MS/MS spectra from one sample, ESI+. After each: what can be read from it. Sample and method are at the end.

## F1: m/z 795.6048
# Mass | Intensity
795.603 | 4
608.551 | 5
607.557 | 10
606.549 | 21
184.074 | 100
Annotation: Ion formula probably C45H84N2O7P+. Another ion of the same compound would help confirm this. Confidence 0.70. RT = 426 s

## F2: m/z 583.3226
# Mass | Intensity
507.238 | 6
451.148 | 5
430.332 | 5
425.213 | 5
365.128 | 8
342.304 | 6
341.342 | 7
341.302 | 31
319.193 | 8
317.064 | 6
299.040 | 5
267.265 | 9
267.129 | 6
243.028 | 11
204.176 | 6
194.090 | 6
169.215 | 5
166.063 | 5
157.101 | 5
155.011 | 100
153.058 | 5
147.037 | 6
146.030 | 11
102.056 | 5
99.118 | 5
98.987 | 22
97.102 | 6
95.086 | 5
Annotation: Ion formula probably C27H52O11P+. This scan alone may not settle the call. Confidence 0.76. RT = 426 s.
Assigned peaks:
  95.086 = C7H11+
  97.102 = C7H13+
  99.118 = C7H15+
  157.101 = C12H13+
  267.265 = C18H35O+
  341.302 = C21H41O3+
  341.342 = C22H45O2+

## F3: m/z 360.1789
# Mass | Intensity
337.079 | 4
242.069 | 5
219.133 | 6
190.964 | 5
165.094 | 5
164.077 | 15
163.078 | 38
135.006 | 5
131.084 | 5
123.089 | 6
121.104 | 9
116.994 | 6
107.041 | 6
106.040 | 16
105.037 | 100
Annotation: Ion formula probably C20H26NO5+. Much of the strong signal is not assigned to this ion. RT = 427 s

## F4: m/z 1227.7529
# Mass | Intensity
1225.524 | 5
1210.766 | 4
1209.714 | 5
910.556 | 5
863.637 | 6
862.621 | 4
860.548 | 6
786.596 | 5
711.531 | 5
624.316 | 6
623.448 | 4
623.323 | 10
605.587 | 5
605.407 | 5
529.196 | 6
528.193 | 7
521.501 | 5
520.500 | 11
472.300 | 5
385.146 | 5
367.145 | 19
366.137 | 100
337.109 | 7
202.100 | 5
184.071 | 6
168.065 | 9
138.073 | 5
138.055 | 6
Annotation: Ion formula probably C60H111N2O23+. Confidence 0.58. RT = 429 s.
Ranked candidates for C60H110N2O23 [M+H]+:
  GA1 d18:1/16:0, CCCCCCCCCCCCCC=CC(O)C(COC1OC(CO)C(OC2OC(CO)C(OC3OC(CO)C(O)C(OC4OC(CO)C(O)C(O)C4O)C3NC(C)=O)C(O)C2O)C(O)C1O)NC(=O)CCCCCCCCCCCCCCC, p=0.12
  GA1 d20:0/14:1, CCCCC=CCCCCCCCC(=O)NC(COC1OC(CO)C(OC2OC(CO)C(OC3OC(CO)C(O)C(OC4OC(CO)C(O)C(O)C4O)C3NC(C)=O)C(O)C2O)C(O)C1O)C(O)CCCCCCCCCCCCCCCCC, p=0.06
  GA1 d18:0/32:6, CCCCCCCCCC=CCCCCC(=O)NC(COC1OC(CO)C(OC2OC(CO)C(OC3OC(CO)C(O)C(OC4OC(CO)C(O)C(O)C4O)C3NC(C)=O)C(O)C2O)C(O)C1O)C(O)CCCCCCCCCCCCCCC, p=0.05
  GA1 d18:0/28:5, CCCCCCC=CCCCCCCCC(=O)NC(COC1OC(CO)C(OC2OC(CO)C(OC3OC(CO)C(O)C(OC4OC(CO)C(O)C(O)C4O)C3NC(C)=O)C(O)C2O)C(O)C1O)C(O)CCCCCCCCCCCCCCC, p=0.05
  Gb4Cer d18:1/16:0, CCCCCCCCCCCCCC=CC(O)C(COC1OC(CO)C(OC2OC(CO)C(OC3OC(CO)C(O)C(OC4OC(CO)C(O)C(O)C4NC(C)=O)C3O)C(O)C2O)C(O)C1O)NC(=O)CCCCCCCCCCCCCCC, p=0.05
  other, p=0.67
Assigned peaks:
  138.055 = C7H8NO2+
  168.065 = C8H10NO3+
  366.137 = C14H24NO10+
  786.596 = C40H84NO13+
  862.621 = C46H88NO13+
  910.556 = C41H84NO20+

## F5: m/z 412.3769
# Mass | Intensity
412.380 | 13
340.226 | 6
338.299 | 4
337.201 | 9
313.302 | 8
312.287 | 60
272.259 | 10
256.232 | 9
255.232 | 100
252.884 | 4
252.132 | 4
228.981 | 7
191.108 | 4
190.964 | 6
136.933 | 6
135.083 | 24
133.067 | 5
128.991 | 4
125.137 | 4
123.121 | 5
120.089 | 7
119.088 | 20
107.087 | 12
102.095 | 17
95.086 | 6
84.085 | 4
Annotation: Ion formula probably C25H50NO3+. Confidence 0.61. RT = 429 s.
Assigned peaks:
  95.086 = C7H11+
  107.087 = C8H11+
  255.232 = C16H31O2+
  272.259 = C16H34NO2+
  312.287 = C19H38NO2+
  412.380 = C25H50NO3+ (precursor)

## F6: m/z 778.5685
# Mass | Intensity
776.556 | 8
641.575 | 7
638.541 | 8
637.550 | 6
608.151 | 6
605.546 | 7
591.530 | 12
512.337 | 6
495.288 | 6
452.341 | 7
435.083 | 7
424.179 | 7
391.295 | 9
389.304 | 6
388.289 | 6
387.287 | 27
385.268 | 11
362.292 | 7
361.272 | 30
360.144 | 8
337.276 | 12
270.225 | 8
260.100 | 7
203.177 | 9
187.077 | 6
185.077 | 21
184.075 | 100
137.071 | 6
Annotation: Ion formula probably C45H81NO7P+. Confidence 0.58. RT = 430 s.
Assigned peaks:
  187.077 = C12H11O2+
  203.177 = C15H23+
  361.272 = C23H37O3+
  387.287 = C25H39O3+
  389.304 = C25H41O3+
  495.288 = C27H44O6P+

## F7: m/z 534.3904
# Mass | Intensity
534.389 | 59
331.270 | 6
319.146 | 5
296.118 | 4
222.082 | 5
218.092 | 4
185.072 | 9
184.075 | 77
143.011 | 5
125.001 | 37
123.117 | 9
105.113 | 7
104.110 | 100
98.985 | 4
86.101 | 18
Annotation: The ion is C28H57NO6P+. RT = 431 s

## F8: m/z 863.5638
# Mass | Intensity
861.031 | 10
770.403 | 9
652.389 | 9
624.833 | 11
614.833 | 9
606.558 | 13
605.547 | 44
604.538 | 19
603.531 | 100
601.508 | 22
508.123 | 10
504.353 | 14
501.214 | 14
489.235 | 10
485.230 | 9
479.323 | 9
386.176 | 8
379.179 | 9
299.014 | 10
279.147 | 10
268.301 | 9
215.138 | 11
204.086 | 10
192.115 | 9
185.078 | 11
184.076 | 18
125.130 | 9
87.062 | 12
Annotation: Likely the lipid PI 36:2 (C45H83O13P, [M+H]+). Confidence 0.75. RT = 432 s.
Assigned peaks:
  501.214 = C20H38O12P+

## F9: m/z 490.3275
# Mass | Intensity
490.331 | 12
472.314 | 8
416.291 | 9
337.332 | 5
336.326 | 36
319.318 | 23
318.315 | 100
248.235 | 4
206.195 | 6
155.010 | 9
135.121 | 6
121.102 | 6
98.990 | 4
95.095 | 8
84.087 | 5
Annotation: C25H49NO6P+; most likely C25H48NO6P as [M+H]+. No structure assigned. Class: Glycerophospholipids. Confidence 0.80. RT = 432 s.
Ranked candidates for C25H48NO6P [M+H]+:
  CCC=CCC=CCC=CCCCCCCCCCCNCCOP(=O)(O)OCC(O)CO (in silico), p=0.06
  CCCCCCCCC=CCCCCCCCCC#COCC(O)COP(=O)(O)OCCN, p=0.04
  other, p=0.90
Assigned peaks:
  121.102 = C9H13+
  155.010 = C3H8O5P+
  248.235 = C17H30N+
  318.315 = C22H40N+
  336.326 = C22H42NO+
  416.291 = C22H43NO4P+ (C3H6O2 lost)
  472.314 = C25H47NO5P+ (H2O lost)
  490.331 = C25H49NO6P+ (precursor)

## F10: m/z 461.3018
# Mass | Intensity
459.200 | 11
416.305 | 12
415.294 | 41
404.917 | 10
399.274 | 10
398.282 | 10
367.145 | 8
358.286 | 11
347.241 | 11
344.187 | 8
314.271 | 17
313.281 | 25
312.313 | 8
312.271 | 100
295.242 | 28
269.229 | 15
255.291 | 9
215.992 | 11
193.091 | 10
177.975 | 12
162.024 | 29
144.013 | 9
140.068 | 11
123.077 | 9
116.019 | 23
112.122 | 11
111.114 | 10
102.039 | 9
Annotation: Ion formula probably C24H46O6P+. Another ion of the same compound would help confirm this. Much of the strong signal is not assigned to this ion. RT = 434 s

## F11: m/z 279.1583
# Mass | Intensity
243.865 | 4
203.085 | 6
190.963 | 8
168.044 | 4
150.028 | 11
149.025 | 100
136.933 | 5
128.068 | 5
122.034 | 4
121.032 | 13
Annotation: C16H23O4+; most likely C16H22O4 as [M+H]+. No structure assigned. Class: Benzene and substituted derivatives. Confidence 0.87. RT = 438 s.
Ranked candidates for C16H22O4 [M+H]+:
  Octyl hydrogen phthalate, CCCCCCCCOC(=O)c1ccccc1C(=O)O, p=0.19
  Diisobutyl phthalate, CC(C)COC(=O)c1ccccc1C(=O)OCC(C)C, p=0.06
  Dibutyl phthalate, CCCCOC(=O)c1ccccc1C(=O)OCCCC, p=0.05
  other, p=0.70
Assigned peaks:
  149.025 = C8H5O3+

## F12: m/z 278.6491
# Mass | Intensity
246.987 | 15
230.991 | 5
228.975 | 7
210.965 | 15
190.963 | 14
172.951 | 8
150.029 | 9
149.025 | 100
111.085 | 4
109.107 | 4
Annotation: Reads as inorganic or metal-containing ion. Confidence 0.80. RT = 440 s

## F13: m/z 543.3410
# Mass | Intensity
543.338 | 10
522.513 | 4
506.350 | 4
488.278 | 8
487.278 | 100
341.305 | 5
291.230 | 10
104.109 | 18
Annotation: A weak lead: LPS 18:0, C24H48NO9P, [M+NH4]+. Another ion of the same compound would help confirm this. Confidence 0.54. RT = 442 s.
Assigned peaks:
  487.278 = C20H44N2O9P+ (C4H8 lost)
  543.338 = C24H52N2O9P+ (precursor)

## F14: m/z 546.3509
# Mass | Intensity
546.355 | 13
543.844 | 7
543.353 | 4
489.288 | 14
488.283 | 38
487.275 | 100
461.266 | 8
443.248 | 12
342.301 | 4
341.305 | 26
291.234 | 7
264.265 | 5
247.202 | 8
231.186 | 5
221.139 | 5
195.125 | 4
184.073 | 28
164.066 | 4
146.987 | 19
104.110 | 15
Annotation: A weak lead: LPC 18:0, C26H54NO7P, [M+Na]+. Confidence 0.51. RT = 443 s.
Assigned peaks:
  291.234 = C19H31O2+
  341.305 = C21H41O3+
  342.301 = C20H40NO3+
  443.248 = C21H41NaO6P+
  461.266 = C21H43NaO7P+ (C5H11N lost)
  487.275 = C23H45NaO7P+ (C3H9N lost)
  546.355 = C26H54NNaO7P+ (precursor)

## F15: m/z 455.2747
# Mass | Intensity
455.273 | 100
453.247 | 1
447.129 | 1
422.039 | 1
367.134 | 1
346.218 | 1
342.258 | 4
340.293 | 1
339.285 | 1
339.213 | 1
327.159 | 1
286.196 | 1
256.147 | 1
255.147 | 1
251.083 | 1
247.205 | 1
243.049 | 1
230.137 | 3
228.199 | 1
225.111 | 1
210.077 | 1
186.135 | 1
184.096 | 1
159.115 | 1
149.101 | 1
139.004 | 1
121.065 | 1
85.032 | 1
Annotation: The ion is C26H40NaO5+. Another ion of the same compound would help confirm this. RT = 447 s

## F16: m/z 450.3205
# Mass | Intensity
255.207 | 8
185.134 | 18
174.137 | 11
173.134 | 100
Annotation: Ion formula probably C26H44NO5+. This scan alone may not settle the call. Confidence 0.80. RT = 448 s.
Assigned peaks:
  173.134 = C13H17+
  255.207 = C19H27+

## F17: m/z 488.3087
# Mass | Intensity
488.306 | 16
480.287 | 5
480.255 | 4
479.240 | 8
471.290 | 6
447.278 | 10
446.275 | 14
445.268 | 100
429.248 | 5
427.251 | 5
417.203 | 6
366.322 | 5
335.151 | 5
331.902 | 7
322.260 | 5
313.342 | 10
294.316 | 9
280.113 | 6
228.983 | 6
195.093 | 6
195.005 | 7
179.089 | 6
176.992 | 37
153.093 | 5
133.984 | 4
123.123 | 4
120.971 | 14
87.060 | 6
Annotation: A weak lead: LPE O-18:1, C23H48NO6P, [M+Na]+. Confidence 0.58. RT = 452 s.
Assigned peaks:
  176.992 = C3H7NaO5P+
  294.316 = C20H40N+
  445.268 = C21H43NaO6P+ (C2H5N lost)
  447.278 = C21H45NaO6P+ (C2H3N lost)
  488.306 = C23H48NNaO6P+ (precursor)

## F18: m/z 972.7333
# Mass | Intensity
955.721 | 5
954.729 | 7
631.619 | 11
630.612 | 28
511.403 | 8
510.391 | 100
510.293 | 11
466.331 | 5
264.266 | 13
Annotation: Likely the lipid Hex2Cer 42:2;O2 (C54H101NO13, [M+H]+). Confidence 0.75. RT = 453 s.
Assigned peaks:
  264.266 = C18H34N+
  510.293 = C23H44NO11+
  510.391 = C33H52NO3+
  511.403 = C30H55O6+
  630.612 = C42H80NO2+
  954.729 = C54H100NO12+ (H2O lost)

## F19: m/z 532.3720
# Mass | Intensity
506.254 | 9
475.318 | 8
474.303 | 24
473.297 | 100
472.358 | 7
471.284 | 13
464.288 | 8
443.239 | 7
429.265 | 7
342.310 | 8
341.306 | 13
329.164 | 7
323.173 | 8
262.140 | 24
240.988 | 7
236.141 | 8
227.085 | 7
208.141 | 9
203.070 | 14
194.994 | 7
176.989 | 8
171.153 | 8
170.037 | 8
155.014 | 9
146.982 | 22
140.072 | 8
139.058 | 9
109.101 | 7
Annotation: A weak lead: LPC O-18:0, C26H56NO6P, [M+Na]+. This scan alone may not settle the call. Confidence 0.51. RT = 454 s.
Assigned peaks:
  109.101 = C8H13+
  341.306 = C21H41O3+
  473.297 = C23H47NaO6P+ (C3H9N lost)
  475.318 = C23H49NaO6P+ (C3H7N lost)

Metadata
Organism: Homo sapiens
Mass spectrometer: maXis
Run details: method: Bruker maXis Impact II, C18 reversed-phase LC-MS/MS; clinical group: cystic fibrosis; extract: ethyl acetate and methanol; material: sputum
Title: Longitudinal CF Sputum Samples
Keywords: Cystic Fibrosis
